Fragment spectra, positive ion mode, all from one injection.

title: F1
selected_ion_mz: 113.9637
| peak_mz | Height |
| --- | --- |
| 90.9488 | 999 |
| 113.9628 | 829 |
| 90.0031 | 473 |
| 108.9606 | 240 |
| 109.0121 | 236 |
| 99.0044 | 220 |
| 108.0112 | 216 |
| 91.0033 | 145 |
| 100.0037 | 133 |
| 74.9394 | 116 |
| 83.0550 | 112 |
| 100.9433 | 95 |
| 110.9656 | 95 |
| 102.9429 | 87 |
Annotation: Likely inorganic or metal-containing ion. Confidence 0.80. RT = 12.3 min

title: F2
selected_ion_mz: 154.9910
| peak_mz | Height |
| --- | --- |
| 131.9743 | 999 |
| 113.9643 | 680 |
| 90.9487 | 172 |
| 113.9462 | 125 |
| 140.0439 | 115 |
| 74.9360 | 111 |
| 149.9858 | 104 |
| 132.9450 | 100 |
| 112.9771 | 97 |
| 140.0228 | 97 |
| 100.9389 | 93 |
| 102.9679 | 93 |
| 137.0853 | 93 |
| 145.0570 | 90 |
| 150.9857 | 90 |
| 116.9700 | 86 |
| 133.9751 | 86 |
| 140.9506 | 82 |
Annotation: Likely inorganic or metal-containing ion. This scan alone may not settle the call. Confidence 0.73. RT = 12.7 min

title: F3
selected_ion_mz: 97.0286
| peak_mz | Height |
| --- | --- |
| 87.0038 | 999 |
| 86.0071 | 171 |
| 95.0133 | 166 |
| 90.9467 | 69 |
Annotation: Ion formula C5H5O2+; adduct and structure open. This scan alone may not settle the call. RT = 12.5 min

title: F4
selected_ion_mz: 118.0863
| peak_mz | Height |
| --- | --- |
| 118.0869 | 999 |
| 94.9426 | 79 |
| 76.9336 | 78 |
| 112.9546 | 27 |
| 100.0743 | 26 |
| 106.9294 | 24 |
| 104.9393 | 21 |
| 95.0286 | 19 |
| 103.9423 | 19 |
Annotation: Ion formula C5H12NO2+; adduct and structure open. This scan alone may not settle the call. RT = 12.3 min

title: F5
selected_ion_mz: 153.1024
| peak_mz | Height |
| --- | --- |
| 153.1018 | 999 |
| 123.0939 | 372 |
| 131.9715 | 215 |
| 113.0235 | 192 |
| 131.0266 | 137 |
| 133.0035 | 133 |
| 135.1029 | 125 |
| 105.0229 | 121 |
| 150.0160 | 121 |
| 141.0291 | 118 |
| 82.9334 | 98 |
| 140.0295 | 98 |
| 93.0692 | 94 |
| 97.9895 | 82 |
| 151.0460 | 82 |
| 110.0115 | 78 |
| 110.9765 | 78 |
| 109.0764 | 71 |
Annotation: Best ion formula, uncertain: C8H13N2O+. This scan alone may not settle the call. RT = 12.9 min

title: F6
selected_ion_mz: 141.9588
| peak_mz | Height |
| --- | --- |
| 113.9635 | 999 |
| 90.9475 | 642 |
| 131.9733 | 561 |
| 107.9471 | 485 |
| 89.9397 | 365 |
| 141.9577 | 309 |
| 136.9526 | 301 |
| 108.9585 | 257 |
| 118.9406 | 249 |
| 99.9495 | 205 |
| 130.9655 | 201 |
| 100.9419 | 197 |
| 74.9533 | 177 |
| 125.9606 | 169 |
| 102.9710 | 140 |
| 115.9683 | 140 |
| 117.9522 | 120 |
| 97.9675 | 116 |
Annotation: Likely inorganic or metal-containing ion. Confidence 0.80. RT = 12.6 min

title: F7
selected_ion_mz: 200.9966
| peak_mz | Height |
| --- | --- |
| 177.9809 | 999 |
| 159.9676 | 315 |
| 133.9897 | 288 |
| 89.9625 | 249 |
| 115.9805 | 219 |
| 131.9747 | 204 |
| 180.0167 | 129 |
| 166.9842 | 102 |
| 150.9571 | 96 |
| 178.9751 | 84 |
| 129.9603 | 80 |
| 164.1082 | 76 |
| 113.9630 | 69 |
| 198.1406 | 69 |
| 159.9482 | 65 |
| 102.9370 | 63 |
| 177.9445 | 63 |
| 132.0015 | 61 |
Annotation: Likely inorganic or metal-containing ion. This scan alone may not settle the call. Confidence 0.78. RT = 12.6 min

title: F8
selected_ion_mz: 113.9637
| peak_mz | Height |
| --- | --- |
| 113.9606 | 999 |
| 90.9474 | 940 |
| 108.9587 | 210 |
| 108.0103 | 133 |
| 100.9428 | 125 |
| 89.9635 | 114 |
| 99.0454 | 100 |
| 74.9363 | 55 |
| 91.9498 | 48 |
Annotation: Likely inorganic or metal-containing ion. Confidence 0.80. RT = 13.0 min

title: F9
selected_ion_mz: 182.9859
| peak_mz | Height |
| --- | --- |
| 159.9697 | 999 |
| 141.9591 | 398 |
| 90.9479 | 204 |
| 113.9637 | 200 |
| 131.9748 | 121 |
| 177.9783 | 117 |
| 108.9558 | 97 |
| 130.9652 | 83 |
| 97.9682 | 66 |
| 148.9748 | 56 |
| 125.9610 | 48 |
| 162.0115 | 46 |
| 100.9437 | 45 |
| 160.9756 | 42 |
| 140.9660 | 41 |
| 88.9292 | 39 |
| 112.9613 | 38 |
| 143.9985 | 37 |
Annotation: Likely inorganic or metal-containing ion. Confidence 0.80. RT = 12.6 min

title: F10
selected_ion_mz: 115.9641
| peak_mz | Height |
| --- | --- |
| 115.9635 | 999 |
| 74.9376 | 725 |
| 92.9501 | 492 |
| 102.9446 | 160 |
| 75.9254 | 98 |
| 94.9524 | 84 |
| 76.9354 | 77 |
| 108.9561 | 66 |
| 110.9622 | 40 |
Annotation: Likely inorganic or metal-containing ion. Confidence 0.80. RT = 12.2 min

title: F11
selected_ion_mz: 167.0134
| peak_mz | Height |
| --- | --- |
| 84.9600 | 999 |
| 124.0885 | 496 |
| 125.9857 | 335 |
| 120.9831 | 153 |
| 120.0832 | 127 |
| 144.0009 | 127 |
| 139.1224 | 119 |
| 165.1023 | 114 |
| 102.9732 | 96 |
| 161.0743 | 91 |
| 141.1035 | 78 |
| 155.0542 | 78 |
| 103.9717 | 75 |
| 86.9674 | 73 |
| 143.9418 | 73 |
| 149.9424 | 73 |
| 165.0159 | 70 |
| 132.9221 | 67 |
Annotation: Reads as calcium adduct ion (CaC5H7N2O2+). This scan alone may not settle the call. Confidence 0.87. RT = 12.7 min

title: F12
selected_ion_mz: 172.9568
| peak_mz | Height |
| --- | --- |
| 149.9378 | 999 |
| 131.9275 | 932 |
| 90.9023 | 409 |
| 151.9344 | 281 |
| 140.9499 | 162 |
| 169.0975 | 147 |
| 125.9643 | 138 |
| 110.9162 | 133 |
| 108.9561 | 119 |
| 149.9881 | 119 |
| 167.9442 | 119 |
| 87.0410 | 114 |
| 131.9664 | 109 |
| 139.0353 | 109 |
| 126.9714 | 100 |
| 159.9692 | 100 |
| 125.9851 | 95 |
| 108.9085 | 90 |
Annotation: Likely inorganic or metal-containing ion. This scan alone may not settle the call. Confidence 0.78. RT = 12.6 min

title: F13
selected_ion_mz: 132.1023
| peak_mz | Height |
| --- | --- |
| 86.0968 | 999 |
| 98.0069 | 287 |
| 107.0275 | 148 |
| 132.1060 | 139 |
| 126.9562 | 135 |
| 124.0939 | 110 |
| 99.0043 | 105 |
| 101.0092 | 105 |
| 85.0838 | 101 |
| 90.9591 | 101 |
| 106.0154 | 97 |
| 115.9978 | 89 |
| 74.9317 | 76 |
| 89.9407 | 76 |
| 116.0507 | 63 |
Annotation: C6H14NO2+; most likely C6H13NO2 as [M+H]+. No structure assigned. RT = 12.3 min

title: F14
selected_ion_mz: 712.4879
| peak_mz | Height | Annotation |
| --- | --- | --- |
| 575.5041 | 999 |  |
| 576.5070 | 206 |  |
| 712.4890 | 117 | precursor |
| 164.0080 | 41 | C2H8NNaO4P+ |
| 280.2643 | 40 | C18H34NO+ |
| 311.2589 | 25 |  |
| 480.3091 | 20 |  |
Annotation: Tentatively the lipid PE 32:1 (C37H72NO8P, [M+Na]+). This scan alone may not settle the call. Confidence 0.61. RT = 12.1 min

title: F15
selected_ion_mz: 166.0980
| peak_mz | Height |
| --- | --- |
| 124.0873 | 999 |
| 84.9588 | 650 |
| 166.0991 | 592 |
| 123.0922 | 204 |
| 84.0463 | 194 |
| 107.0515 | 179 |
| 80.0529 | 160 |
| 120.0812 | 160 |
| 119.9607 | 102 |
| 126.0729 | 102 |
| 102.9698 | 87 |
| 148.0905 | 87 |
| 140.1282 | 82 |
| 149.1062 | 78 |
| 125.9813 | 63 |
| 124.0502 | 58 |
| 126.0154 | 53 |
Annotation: C8H12N3O+; most likely C8H11N3O as [M+H]+. No structure assigned. RT = 12.3 min

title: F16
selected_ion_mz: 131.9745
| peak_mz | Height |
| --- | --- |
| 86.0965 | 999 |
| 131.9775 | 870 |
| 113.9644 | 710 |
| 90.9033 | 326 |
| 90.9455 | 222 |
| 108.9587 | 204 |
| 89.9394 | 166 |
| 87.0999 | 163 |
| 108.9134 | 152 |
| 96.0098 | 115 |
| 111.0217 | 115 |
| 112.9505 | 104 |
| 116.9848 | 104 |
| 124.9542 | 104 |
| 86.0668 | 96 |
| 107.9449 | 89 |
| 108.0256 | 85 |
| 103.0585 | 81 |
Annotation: Reads as iron adduct ion (FeC2H6NO2+). This scan alone may not settle the call. Confidence 0.93. RT = 12.6 min

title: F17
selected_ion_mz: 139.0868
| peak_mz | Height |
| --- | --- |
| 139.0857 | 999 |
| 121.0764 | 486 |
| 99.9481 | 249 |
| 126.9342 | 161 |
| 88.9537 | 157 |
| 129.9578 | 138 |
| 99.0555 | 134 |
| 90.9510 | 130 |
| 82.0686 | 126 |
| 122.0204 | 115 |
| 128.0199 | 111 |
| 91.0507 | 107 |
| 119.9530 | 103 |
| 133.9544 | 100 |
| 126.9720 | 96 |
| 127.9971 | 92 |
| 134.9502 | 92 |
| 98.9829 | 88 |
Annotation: C7H11N2O+; most likely C7H10N2O as [M+H]+. No structure assigned. RT = 12.7 min

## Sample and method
Sample origin: Escherichia coli
Acquired on: maXis 4G
Preparation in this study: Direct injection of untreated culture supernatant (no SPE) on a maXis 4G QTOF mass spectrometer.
Extract: untreated, no SPE
Material: culture supernatant
Setting: American Gut bloom isolates
Method: direct injection, maXis 4G
Data set: AMG Bloom Attack untreated supernatant
Accession: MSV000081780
